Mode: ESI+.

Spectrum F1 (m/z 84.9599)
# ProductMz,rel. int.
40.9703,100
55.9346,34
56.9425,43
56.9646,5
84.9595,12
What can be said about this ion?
Likely inorganic or metal-containing ion. Estimated probability 0.80.

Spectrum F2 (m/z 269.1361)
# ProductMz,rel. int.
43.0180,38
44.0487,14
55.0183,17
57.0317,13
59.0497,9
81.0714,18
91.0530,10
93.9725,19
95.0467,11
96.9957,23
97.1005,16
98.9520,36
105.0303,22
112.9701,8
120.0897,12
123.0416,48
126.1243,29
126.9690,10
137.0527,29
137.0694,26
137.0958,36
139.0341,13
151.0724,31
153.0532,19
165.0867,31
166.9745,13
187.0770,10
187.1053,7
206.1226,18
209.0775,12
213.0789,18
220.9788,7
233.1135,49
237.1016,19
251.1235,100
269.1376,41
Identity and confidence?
Precursor loses 2 H2O to 233.1135. Fragments with one fitting formula: 137.0958 C9H13O+, 55.0183 C3H3O+, 43.0180 C2H3O+.

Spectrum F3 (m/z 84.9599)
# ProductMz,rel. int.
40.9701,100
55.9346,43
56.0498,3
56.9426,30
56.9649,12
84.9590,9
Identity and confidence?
Likely inorganic or metal-containing ion. Estimated probability 0.80.

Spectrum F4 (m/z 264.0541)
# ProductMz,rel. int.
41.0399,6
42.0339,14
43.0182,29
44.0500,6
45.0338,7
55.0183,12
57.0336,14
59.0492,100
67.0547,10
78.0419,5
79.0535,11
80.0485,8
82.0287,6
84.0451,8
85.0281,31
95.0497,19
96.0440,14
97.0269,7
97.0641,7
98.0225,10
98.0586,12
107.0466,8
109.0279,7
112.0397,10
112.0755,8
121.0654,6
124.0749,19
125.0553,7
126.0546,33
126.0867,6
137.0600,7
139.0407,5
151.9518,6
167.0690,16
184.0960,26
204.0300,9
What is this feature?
Precursor loses SO3 to 184.0960. Ranked ion formulas (unconfirmed): C9H14NO6S+ (score 0.61, explains 67%); C12H11ClN3O2+ (score 0.38, explains 66%). The first would be C9H13NO6S as [M+H]+. Under C9H14NO6S+: fragment formulas: 126.0546 C6H8NO2+, 59.0492 C3H7O+.

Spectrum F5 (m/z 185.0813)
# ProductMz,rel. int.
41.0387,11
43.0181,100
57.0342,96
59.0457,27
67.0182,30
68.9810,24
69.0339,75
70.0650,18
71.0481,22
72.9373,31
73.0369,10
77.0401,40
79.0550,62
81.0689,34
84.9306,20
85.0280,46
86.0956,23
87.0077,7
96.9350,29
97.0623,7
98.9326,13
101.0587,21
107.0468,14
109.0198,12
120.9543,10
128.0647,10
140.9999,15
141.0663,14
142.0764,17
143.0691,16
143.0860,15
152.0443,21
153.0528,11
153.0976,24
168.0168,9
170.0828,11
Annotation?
Precursor loses C2H2O to 143.0691. Fragments with one fitting formula: 85.0280 C4H5O2+, 69.0339 C4H5O+, 43.0181 C2H3O+.

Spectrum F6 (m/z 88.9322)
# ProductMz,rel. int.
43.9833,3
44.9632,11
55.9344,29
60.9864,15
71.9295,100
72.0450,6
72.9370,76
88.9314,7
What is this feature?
Likely inorganic or metal-containing ion. Estimated probability 0.80.

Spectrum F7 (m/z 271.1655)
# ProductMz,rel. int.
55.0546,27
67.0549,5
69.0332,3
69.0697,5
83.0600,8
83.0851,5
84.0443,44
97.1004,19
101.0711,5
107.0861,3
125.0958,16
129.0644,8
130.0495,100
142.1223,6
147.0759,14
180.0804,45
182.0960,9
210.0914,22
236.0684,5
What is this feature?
Fragments: 130.0495 C5H8NO3+, 84.0443 C4H6NO+, 55.0546 C4H7+. Probably FA 8:1 amide of glutamine, C13H22N2O4, as [M+H]+. Estimated probability 0.76.

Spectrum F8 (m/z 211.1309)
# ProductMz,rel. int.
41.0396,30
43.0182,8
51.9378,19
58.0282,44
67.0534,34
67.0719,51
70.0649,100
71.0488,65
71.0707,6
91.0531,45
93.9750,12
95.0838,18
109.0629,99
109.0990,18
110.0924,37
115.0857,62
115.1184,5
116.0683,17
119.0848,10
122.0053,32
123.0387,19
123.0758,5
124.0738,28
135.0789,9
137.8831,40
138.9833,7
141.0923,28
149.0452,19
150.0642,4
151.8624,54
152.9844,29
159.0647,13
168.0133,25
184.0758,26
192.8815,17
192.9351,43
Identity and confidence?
Fragments with one fitting formula: 119.0848 C9H11+, 71.0488 C4H7O+, 43.0182 C2H3O+.

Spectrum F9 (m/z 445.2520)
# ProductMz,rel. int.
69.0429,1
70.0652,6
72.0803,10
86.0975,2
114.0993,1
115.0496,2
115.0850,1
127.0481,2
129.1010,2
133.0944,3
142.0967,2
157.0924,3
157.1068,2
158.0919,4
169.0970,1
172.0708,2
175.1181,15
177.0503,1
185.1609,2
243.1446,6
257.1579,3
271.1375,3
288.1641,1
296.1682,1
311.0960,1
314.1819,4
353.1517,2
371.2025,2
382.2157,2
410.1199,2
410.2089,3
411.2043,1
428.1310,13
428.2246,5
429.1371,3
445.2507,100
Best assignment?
Precursor loses NH3 to 428.2246. Fragments with one fitting formula: 158.0919 C6H12N3O2+, 72.0803 C4H10N+, 70.0652 C4H8N+.

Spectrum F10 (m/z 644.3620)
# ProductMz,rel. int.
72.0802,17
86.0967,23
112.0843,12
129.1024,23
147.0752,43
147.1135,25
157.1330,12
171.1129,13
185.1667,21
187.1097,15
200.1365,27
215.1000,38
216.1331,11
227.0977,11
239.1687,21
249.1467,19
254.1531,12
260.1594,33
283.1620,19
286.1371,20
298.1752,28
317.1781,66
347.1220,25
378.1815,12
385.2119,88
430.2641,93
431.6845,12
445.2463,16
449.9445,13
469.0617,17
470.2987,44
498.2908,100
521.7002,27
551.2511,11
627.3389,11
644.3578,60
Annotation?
Main product ions: 498.2908 C23H40N5O7+, 317.1781 C8H25N6O7+, 298.1752 C14H24N3O4+, 260.1594 C11H22N3O4+. Ion formula probably C28H50N7O10+. Estimated probability 0.54.

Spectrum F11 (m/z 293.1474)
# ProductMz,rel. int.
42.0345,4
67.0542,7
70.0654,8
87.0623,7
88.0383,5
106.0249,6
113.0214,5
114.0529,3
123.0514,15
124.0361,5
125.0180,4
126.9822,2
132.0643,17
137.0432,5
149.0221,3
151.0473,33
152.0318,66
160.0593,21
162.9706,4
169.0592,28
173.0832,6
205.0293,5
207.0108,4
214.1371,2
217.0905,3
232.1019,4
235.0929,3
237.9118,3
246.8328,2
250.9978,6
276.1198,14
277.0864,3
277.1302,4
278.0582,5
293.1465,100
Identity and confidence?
Precursor loses NH3 to 276.1198. Likely formula C13H22N2O4 ([M+Na]+, ion C13H22N2NaO4+). Estimated probability 0.76.

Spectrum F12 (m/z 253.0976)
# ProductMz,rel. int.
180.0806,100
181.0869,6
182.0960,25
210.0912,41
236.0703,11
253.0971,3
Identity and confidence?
Precursor loses NH3 to 236.0703, HNCO to 210.0912. Fragment formulas: 236.0703 C15H10NO2+, 210.0912 C14H12NO+, 182.0960 C13H12N+, 180.0806 C13H10N+. Tentatively Oxcarbazepine, NC(=O)N1c2ccccc2CC(=O)c2ccccc21 (C15H12N2O2, [M+H]+). Estimated probability 0.61.
Structure candidates for C15H12N2O2 [M+H]+, most likely first: Oxcarbazepine, NC(=O)N1c2ccccc2CC(=O)c2ccccc21, p=61%; Carbamazepine-10,11-epoxide, NC(=O)N1c2ccccc2C2OC2c2ccccc21, p=19%; none of these, p=20%

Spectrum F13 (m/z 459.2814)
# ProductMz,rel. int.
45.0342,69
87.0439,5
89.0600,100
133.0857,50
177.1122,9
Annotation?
Likely decaethylene glycol, OCCOCCOCCOCCOCCOCCOCCOCCOCCOCCO (C20H42O11, [M+H]+). Estimated probability 0.81.
Structure candidates for C20H42O11 [M+H]+, most likely first: decaethylene glycol, OCCOCCOCCOCCOCCOCCOCCOCCOCCOCCO, p=81%; none of these, p=19%

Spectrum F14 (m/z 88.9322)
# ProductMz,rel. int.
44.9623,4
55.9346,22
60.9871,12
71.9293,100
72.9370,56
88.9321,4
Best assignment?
Likely inorganic or metal-containing ion. Estimated probability 0.80.

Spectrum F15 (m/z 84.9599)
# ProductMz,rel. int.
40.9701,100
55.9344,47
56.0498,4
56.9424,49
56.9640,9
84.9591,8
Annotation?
Likely inorganic or metal-containing ion. Estimated probability 0.80.

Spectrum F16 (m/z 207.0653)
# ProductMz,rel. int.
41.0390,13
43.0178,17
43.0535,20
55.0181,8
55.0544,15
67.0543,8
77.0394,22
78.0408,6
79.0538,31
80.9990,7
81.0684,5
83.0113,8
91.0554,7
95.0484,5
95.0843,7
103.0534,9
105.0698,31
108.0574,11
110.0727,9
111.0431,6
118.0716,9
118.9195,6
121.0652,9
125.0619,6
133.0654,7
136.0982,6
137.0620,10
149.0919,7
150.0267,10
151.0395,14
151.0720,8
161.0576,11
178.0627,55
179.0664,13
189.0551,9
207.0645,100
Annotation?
Precursor loses H2O to 189.0551, C2H2O3 to 133.0654, C3H2O3 to 121.0652. Fragments: 105.0698 C8H9+, 79.0538 C6H7+, 77.0394 C6H5+. Tentatively 7-hydroxy-3-(hydroxymethyl)-5-methylisochromen-1-one, Cc1cc(O)cc2c(=O)oc(CO)cc12 (C11H10O4, [M+H]+). Estimated probability 0.53.
Structure candidates for C11H10O4 [M+H]+, most likely first: 7-hydroxy-3-(hydroxymethyl)-5-methylisochromen-1-one, Cc1cc(O)cc2c(=O)oc(CO)cc12, p=53%; Cc1cc(O)cc2oc(CO)cc(=O)c12, p=6%; none of these, p=41%

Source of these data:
Sample origin: Homo sapiens
Acquired on: 6545 Q-TOF LC/MS
Dose: 25 uL injection
Study: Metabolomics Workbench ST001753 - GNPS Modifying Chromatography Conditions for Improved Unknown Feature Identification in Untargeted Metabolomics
